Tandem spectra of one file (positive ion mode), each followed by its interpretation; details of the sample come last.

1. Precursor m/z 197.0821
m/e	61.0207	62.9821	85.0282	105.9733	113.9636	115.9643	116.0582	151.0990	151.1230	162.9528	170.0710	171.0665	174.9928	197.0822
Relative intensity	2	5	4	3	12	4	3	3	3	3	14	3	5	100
Losses from the precursor: HCN to 170.0710. Low-mass fragments fit 171.0665 C9H7N4+, 170.0710 C10H8N3+, 85.0282 C4H5O2+. No formula scored well. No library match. RT 8.9 min.

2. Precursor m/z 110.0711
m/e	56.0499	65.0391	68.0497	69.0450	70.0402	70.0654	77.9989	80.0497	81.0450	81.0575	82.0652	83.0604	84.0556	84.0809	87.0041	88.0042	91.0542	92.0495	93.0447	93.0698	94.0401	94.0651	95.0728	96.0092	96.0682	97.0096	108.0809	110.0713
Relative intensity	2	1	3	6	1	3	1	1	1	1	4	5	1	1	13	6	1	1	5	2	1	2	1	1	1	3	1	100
Ion formula C5H8N3+; adduct and structure open. RT 9.2 min.

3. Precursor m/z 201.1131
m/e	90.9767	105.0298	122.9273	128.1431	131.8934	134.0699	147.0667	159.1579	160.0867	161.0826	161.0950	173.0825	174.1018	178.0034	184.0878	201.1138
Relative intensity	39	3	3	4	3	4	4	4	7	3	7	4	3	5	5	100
Best ion formula, uncertain: C11H13N4+. This spectrum alone may not be enough to confirm it. RT 9.3 min.

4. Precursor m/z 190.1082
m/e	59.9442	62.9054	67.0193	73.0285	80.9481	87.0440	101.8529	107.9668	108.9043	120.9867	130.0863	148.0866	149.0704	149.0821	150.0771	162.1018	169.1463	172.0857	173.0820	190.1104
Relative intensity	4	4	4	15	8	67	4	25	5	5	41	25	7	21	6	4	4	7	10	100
Losses from the precursor: NH3 to 173.0820, C2H4O2 to 130.0863. Low-mass fragments fit 173.0820 C9H9N4+, 150.0771 C6H8N5+, 149.0821 C7H9N4+, 148.0866 C8H10N3+, 130.0863 C6H12NO2+, 87.0440 C4H7O2+, 73.0285 C3H5O2+. No formula scored well. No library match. RT 9.3 min.

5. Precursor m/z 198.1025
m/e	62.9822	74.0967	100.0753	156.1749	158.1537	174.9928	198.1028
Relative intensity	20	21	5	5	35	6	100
Low-mass fragments fit 74.0967 C4H12N+. No formula scored well. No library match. RT 9.3 min.

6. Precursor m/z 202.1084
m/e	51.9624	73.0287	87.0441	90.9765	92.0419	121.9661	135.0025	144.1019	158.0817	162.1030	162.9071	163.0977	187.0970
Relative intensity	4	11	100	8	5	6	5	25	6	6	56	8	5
Low-mass fragments fit 158.0817 C7H12NO3+, 144.1019 C7H14NO2+, 87.0441 C4H7O2+, 73.0287 C3H5O2+. No formula scored well. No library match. RT 9.4 min.

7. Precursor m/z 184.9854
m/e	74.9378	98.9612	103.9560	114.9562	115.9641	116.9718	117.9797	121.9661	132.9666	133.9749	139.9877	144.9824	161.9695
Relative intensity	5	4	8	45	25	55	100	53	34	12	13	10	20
Likely inorganic or metal-containing ion. RT 9.4 min.

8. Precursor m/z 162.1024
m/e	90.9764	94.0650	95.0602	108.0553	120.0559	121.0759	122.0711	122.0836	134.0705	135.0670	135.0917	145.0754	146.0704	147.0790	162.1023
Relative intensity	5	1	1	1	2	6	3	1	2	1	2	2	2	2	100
ion	-	C6H8N+	C5H7N2+	C5H6N3+	C6H6N3+	C7H9N2+	C6H8N3+	C7H10N2+•	C7H8N3+	-	C8H11N2+	C9H9N2+	C8H8N3+	C8H9N3+•	C9H12N3+ (precursor)
Best ion formula, uncertain: C9H12N3+. RT 9.5 min.

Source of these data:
Source: Mus musculus
Acquired on: Q Exactive
Preparation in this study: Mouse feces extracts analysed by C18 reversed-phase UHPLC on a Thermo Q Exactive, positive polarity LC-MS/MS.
Material: feces
Medium: low-fat diet
Genotype: Fpr1 knockout
Title: SEED - Fpr1
